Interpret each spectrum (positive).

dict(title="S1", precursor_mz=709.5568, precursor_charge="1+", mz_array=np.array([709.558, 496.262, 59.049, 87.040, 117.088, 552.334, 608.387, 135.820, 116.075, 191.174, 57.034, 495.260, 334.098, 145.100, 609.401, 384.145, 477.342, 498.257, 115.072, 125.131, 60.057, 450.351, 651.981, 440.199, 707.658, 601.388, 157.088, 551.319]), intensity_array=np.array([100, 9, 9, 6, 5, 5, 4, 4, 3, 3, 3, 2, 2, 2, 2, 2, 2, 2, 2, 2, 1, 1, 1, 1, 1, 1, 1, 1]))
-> Fragments with one fitting formula: 125.131 C9H17+, 59.049 C3H7O+, 57.034 C3H5O+. No confident formula. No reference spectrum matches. It comes off at 5.3 min.

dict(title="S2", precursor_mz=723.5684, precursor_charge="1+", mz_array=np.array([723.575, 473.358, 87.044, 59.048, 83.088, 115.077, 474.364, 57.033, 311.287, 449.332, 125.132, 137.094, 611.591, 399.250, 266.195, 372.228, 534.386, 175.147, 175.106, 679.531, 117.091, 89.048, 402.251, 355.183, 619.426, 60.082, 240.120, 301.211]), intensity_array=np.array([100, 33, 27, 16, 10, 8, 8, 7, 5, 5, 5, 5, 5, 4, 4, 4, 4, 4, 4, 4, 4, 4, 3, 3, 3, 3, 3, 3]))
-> Fragments with one fitting formula: 125.132 C9H17+, 87.044 C4H7O2+, 60.082 C3H10N+, 59.048 C3H7O+, 57.033 C3H5O+. No confident formula. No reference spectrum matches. It comes off at 5.5 min.

dict(title="S3", precursor_mz=102.1275, precursor_charge="1+", mz_array=np.array([58.065, 59.072, 58.297]), intensity_array=np.array([100, 11, 4]), assignment=["C3H8N+ loss of C3H8", "", ""])
-> Ion C6H16N+, likely [M+H]+ of C6H15N; structure open. This scan alone may not settle the call. It comes off at 5.9 min.
Candidates for C6H15N [M+H]+, with the chance of each: Triethylamine, CCN(CC)CC: 0.23 | 1,3-Dimethylbutylamine, CC(C)CC(C)N: 0.07 | hexylamine, CCCCCCN: 0.05 | other: 0.65

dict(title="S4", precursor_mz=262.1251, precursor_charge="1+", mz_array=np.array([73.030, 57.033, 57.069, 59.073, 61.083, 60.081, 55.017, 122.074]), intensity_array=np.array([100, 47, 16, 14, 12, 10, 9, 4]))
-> Fragments with one fitting formula: 60.081 C3H10N+, 57.069 C4H9+, 57.033 C3H5O+, 55.017 C3H3O+. No confident formula. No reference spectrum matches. It comes off at 5.9 min.

dict(title="S5", precursor_mz=132.1012, precursor_charge="1+", mz_array=np.array([58.065, 104.108, 64.927, 60.085, 90.044, 71.074, 56.052, 73.027, 59.071, 65.040, 104.964, 100.936]), intensity_array=np.array([100, 14, 13, 12, 12, 11, 8, 8, 7, 7, 6, 6]), assignment=["C3H8N+ loss of C3H6O2", "C5H14NO+ loss of CO", "", "", "", "", "", "", "", "C5H5+ loss of CH9NO2", "", ""])
-> Ion formula C6H14NO2+; adduct and structure open. This scan alone may not settle the call. It comes off at 5.6 min.
Candidates, with the chance of each: Beta-alanine betaine, C[N+](C)(C)CCC(=O)[O-] as [M]+: 0.23 | Alanine betaine, CC(C(=O)[O-])[N+](C)(C)C as [M+H]+: 0.06 | (3-hydroxy-2-oxopropyl)-trimethylazanium, C[N+](C)(C)CC(=O)CO as [M]+: 0.05 | (2-methoxy-2-oxoethyl)-trimethylazanium, COC(=O)C[N+](C)(C)C as [M]+: 0.04 | other: 0.62

dict(title="S6", precursor_mz=102.1275, precursor_charge="1+", mz_array=np.array([58.065, 74.097, 59.067, 72.079, 59.902]), intensity_array=np.array([100, 16, 15, 8, 5]), assignment=["C3H8N+ loss of C3H8", "C4H12N+ loss of C2H4", "", "C4H10N+ loss of C2H6", ""])
-> [M+H]+ of C6H15N, probably Triethylamine, CCN(CC)CC. Class: Organonitrogen compounds. It comes off at 5.4 min.
Candidates for C6H15N [M+H]+, with the chance of each: Triethylamine, CCN(CC)CC: 0.80 | other: 0.20

dict(title="S7", precursor_mz=102.1275, precursor_charge="1+", mz_array=np.array([58.066, 51.023, 59.067, 58.253]), intensity_array=np.array([100, 24, 22, 3]), assignment=["C3H8N+ loss of C3H8", "", "", ""])
-> [M+H]+ of C6H15N, probably Triethylamine, CCN(CC)CC. Class: Organonitrogen compounds. It comes off at 5.6 min.
Candidates for C6H15N [M+H]+, with the chance of each: Triethylamine, CCN(CC)CC: 0.76 | other: 0.24

dict(title="S8", precursor_mz=102.1275, precursor_charge="1+", mz_array=np.array([58.065, 89.039]), intensity_array=np.array([100, 5]), assignment=["C3H8N+ loss of C3H8", ""])
-> Ion C6H16N+, likely [M+H]+ of C6H15N; structure open. Class: Organonitrogen compounds. It comes off at 6.0 min.
Candidates for C6H15N [M+H]+, with the chance of each: Triethylamine, CCN(CC)CC: 0.25 | 1,3-Dimethylbutylamine, CC(C)CC(C)N: 0.13 | hexylamine, CCCCCCN: 0.06 | other: 0.56

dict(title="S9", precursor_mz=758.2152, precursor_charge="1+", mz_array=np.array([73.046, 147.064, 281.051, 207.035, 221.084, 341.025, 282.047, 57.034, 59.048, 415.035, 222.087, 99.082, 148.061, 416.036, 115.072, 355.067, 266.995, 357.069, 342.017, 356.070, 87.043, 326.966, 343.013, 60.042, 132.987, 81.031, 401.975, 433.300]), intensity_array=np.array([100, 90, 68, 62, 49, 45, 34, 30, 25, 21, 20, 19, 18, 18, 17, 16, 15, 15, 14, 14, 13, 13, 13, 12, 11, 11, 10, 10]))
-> Fragments with one fitting formula: 87.043 C4H7O2+, 59.048 C3H7O+, 57.034 C3H5O+. No confident formula. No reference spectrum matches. It comes off at 5.8 min.

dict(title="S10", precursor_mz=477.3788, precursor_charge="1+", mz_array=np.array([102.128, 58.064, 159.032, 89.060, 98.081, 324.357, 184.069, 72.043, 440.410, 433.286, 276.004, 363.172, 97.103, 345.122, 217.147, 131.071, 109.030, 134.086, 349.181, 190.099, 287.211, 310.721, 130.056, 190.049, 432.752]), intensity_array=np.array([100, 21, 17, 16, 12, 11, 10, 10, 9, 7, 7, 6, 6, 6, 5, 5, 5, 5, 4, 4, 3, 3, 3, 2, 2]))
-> Fragments with one fitting formula: 102.128 C6H16N+, 89.060 C4H9O2+, 72.043 C3H6NO+, 58.064 C3H8N+. Possible markers: 89.060 (polyethylene glycol unit). No confident formula. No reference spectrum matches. It comes off at 6.0 min.

dict(title="S11", precursor_mz=132.1012, precursor_charge="1+", mz_array=np.array([58.065, 55.935, 62.929, 64.925, 56.942, 79.940, 59.071, 53.939, 73.030, 91.052, 53.035, 66.922, 65.927, 107.895]), intensity_array=np.array([100, 18, 11, 8, 7, 6, 5, 3, 3, 3, 3, 3, 2, 2]), assignment=["C3H8N+ loss of C3H6O2", "", "", "", "", "", "", "", "", "", "", "", "", ""])
-> Ion C6H14NO2+, likely [M+H]+ of C6H13NO2; structure open. Class: Carboxylic acids and derivatives. It comes off at 6.1 min.

dict(title="S12", precursor_mz=153.1372, precursor_charge="1+", mz_array=np.array([68.048, 96.081, 98.085, 58.068, 59.073, 69.069, 111.091, 96.064, 97.074, 83.060, 55.054]), intensity_array=np.array([100, 88, 60, 50, 46, 39, 33, 26, 24, 17, 16]), assignment=["", "C6H10N+ loss of C3H7N", "", "", "", "C5H9+ loss of C4H8N2", "C6H11N2+ loss of C3H6", "", "", "C4H7N2+ loss of C5H10", "C4H7+ loss of C5H10N2"])
-> Ion formula C9H17N2+; adduct and structure open. Class: Azepanes. It comes off at 5.8 min.

dict(title="S13", precursor_mz=102.1275, precursor_charge="1+", mz_array=np.array([58.065, 51.023, 59.066]), intensity_array=np.array([100, 14, 12]), assignment=["C3H8N+ loss of C3H8", "", ""])
-> [M+H]+ of C6H15N, probably Triethylamine, CCN(CC)CC. Class: Organonitrogen compounds. It comes off at 5.1 min.
Candidates for C6H15N [M+H]+, with the chance of each: Triethylamine, CCN(CC)CC: 0.76 | other: 0.24

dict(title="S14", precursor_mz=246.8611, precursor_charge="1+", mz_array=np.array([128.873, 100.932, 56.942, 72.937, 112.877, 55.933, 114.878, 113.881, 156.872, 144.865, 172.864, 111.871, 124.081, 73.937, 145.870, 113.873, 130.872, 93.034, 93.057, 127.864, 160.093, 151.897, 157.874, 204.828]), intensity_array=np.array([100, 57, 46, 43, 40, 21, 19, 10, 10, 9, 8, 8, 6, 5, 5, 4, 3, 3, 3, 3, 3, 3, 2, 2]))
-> Reads as inorganic or metal-containing ion. It comes off at 6.1 min.

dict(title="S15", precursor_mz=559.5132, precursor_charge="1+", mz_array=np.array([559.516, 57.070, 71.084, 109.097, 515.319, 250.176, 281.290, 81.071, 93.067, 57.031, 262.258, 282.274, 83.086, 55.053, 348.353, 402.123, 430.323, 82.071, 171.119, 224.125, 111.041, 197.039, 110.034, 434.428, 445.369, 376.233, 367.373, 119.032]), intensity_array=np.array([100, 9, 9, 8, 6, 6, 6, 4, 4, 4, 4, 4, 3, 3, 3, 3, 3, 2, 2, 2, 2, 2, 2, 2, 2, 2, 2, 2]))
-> Ion formula C34H68N2NaO2+; adduct and structure open. This ion alone may not settle the call. It comes off at 5.1 min.

dict(title="S16", precursor_mz=663.4515, precursor_charge="1+", mz_array=np.array([495.263, 496.263, 439.200, 383.135, 551.327, 57.034, 57.070, 440.208, 59.050, 552.325, 607.392, 497.264, 441.207, 117.090, 55.054, 327.071, 384.160, 147.116, 251.042, 83.048, 87.049, 73.061, 136.115, 209.133, 73.027, 496.137, 553.326, 110.069]), intensity_array=np.array([100, 45, 37, 18, 15, 14, 13, 11, 11, 9, 9, 7, 6, 6, 5, 5, 4, 4, 4, 4, 3, 3, 3, 3, 3, 2, 2, 2]), assignment=["C30H40O4P+ loss of C12H24", "", "C26H32O4P+", "", "C34H48O4P+ loss of C8H16", "C3H5O+", "C4H9+ (*C(C)(C)C)", "", "C3H7O+", "", "C38H56O4P+ loss of C4H8", "", "", "", "C4H7+", "", "", "C11H15+", "", "", "", "", "", "", "", "", "", ""])
-> [M+H]+ of C42H63O4P, probably Tris(2,4-di-tert-butylphenyl)phosphate, CC(C)(C)c1ccc(OP(=O)(Oc2ccc(C(C)(C)C)cc2C(C)(C)C)Oc2ccc(C(C)(C)C)cc2C(C)(C)C)c(C(C)(C)C)c1. Class: Organic phosphoric acids and derivatives. It comes off at 5.3 min.
Candidates for C42H63O4P [M+H]+, with the chance of each: Tris(2,4-di-tert-butylphenyl)phosphate, CC(C)(C)c1ccc(OP(=O)(Oc2ccc(C(C)(C)C)cc2C(C)(C)C)Oc2ccc(C(C)(C)C)cc2C(C)(C)C)c(C(C)(C)C)c1: 0.80 | other: 0.20

dict(title="S17", precursor_mz=559.5132, precursor_charge="1+", mz_array=np.array([109.065, 105.069, 191.177, 281.302, 436.400, 150.070, 274.212, 82.062, 72.045, 57.033, 59.050, 102.124, 59.072, 186.149, 239.021, 284.168, 269.248, 515.314, 531.522, 154.087, 532.414, 486.420, 361.282, 260.101, 137.096, 64.975, 119.034, 346.254]), intensity_array=np.array([100, 36, 30, 27, 23, 22, 19, 18, 18, 17, 17, 17, 17, 16, 15, 15, 14, 13, 12, 12, 11, 11, 10, 10, 9, 9, 9, 8]), assignment=["C7H9O+", "C8H9+", "", "", "", "", "C16H29NNaO+", "C3H9NNa+", "C3H6NO+", "C3H5O+", "C3H7O+", "", "", "C10H20NO2+", "", "", "C17H33O2+", "", "C33H68N2NaO+ loss of CO", "C8H12NO2+", "", "", "C20H38N2NaO2+ loss of C14H30", "", "C9H13O+", "", "", ""])
-> Tentative composition C34H68N2NaO2+. This ion alone may not settle the call. It comes off at 5.5 min.

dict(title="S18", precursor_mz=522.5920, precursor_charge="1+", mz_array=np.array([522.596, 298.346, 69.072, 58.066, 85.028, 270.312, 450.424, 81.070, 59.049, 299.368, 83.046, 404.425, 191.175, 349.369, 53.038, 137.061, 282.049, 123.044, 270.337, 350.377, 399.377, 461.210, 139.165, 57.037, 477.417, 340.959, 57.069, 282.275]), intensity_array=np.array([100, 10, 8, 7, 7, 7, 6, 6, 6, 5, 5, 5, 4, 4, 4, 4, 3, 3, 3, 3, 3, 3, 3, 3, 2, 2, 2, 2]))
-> Tentative composition C36H76N+. This scan alone may not settle the call. It comes off at 5.4 min.

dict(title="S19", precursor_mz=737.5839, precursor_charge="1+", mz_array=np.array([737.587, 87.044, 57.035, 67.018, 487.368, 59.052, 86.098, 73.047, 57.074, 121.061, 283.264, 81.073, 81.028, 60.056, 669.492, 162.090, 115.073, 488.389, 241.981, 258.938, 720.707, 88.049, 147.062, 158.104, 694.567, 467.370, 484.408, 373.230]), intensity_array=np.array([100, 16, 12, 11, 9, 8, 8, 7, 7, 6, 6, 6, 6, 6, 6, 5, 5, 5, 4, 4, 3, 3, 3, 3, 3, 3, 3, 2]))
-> Fragments with one fitting formula: 87.044 C4H7O2+, 57.035 C3H5O+. No confident formula. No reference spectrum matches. It comes off at 5.7 min.

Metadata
Organism listed for the study: Marine sponges, algae and tunicates
Study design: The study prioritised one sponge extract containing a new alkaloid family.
Run details: material: marine sponge n-BuOH extract; method: UPLC-QTOF MS/MS, Agilent 6545; extract: n-BuOH partition of EtOH extract
Study: Marine Specimens Lab
